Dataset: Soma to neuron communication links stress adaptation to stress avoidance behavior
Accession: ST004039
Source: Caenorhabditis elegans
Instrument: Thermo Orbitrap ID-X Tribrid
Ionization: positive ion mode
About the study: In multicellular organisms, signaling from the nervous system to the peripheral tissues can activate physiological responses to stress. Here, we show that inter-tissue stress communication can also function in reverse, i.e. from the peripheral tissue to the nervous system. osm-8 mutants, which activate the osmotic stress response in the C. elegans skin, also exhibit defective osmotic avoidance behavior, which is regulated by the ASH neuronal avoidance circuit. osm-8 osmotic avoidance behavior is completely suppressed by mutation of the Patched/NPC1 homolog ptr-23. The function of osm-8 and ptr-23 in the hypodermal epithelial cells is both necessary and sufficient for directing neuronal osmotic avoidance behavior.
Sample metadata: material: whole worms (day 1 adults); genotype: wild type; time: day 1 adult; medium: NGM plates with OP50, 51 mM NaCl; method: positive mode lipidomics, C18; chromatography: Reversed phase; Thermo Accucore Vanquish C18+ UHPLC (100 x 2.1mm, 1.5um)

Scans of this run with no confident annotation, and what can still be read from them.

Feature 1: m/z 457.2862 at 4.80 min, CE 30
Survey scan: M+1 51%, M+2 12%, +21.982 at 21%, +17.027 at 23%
ion 59.0603: 5
ion 345.1588: 19
ion 401.2238: 100 C24H34O3P+ loss of C4H8
ion 402.2302: 5
ion 457.2855: 9 C28H42O3P+ (precursor)
Best ion formula, uncertain: C28H42O3P+. This ion alone may not settle the call.

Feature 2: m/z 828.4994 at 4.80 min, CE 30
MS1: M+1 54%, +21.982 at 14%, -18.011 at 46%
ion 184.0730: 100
Best ion formula, uncertain: C41H76NNaO12P+. This ion alone may not settle the call.

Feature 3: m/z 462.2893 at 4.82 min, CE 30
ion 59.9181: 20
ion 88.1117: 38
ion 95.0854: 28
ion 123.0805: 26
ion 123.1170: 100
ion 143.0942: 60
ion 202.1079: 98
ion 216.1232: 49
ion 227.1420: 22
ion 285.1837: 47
Fragments with one fitting formula: 123.1170 C9H15+, 123.0805 C8H11O+, 95.0854 C7H11+, 88.1117 C5H14N+. The spectrum may be mixed.

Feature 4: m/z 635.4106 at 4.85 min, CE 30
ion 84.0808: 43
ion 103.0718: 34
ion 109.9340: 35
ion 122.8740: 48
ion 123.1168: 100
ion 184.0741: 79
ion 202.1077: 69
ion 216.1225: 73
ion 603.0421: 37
A weak lead: PC 24:2;O, C32H60NO9P, [M+H]+. What was isolated is the M+1 isotope of that ion. The spectrum may be mixed.

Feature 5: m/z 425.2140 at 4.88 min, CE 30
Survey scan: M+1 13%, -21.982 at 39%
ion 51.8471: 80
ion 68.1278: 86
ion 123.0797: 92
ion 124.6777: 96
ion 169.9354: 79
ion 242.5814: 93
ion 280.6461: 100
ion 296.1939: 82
Best ion formula, uncertain: C20H34NaO8+. This ion alone may not settle the call. Much of the strong signal is not assigned to this ion.

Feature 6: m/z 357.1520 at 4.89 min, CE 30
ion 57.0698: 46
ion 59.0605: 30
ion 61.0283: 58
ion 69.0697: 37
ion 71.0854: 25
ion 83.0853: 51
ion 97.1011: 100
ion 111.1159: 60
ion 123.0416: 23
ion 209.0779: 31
Fragments with one fitting formula: 97.1011 C7H13+, 83.0853 C6H11+, 71.0854 C5H11+, 69.0697 C5H9+, 61.0283 C2H5O2+, 59.0605 C2H7N2+, 57.0698 C4H9+. The spectrum may be mixed.

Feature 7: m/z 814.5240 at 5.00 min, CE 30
ion 184.0731: 100 C5H15NO4P+
Best ion formula, uncertain: C43H77NO11P+. The spectrum may be mixed.

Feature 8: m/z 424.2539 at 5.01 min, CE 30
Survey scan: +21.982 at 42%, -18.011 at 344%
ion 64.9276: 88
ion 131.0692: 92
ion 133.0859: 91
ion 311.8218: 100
Best ion formula, uncertain: C19H38NO9+. This ion alone may not settle the call. Much of the strong signal is not assigned to this ion.

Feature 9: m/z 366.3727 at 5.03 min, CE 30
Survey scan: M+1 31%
ion 143.0055: 20
ion 253.0704: 20
ion 284.2951: 90 C18H38NO+ loss of C6H10
ion 290.2174: 20
ion 366.3712: 100 C24H48NO+ (precursor)
Best ion formula, uncertain: C24H48NO+.

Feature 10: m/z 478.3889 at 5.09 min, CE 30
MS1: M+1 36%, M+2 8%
ion 88.1119: 100 C5H14N+
Best ion formula, uncertain: C29H52NO4+.

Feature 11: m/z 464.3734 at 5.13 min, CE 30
ion 74.0965: 100 C4H12N+
ion 88.1124: 13 C5H14N+
ion 269.7285: 14
ion 449.7993: 15
Best ion formula, uncertain: C28H50NO4+. The spectrum may be mixed.

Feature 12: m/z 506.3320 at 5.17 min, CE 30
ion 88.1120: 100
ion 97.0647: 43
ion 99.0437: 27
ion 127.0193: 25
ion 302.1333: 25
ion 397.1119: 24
Fragments with one fitting formula: 99.0437 C5H7O2+, 97.0647 C6H9O+, 88.1120 C5H14N+. The spectrum may be mixed.

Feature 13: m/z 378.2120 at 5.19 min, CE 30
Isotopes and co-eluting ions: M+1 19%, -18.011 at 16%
ion 57.0335: 86 C3H5O+
ion 95.0861: 78 C7H11+
ion 95.0933: 73
ion 97.0650: 79 C6H9O+
ion 99.0440: 99 C5H7O2+
ion 113.0590: 63 C6H9O2+
ion 123.0808: 100 C8H11O+
ion 141.8414: 77
Best ion formula, uncertain: C17H32NO8+.

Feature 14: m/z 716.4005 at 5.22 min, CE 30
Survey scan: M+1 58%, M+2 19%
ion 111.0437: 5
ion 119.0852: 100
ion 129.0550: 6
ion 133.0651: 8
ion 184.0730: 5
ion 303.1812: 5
Fragments with one fitting formula: 119.0852 C9H11+, 111.0437 C6H7O2+.

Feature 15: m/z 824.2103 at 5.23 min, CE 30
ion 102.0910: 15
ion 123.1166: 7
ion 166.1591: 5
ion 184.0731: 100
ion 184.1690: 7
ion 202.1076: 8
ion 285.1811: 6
Fragments with one fitting formula: 123.1166 C9H15+, 102.0910 C5H12NO+. The spectrum may be mixed.
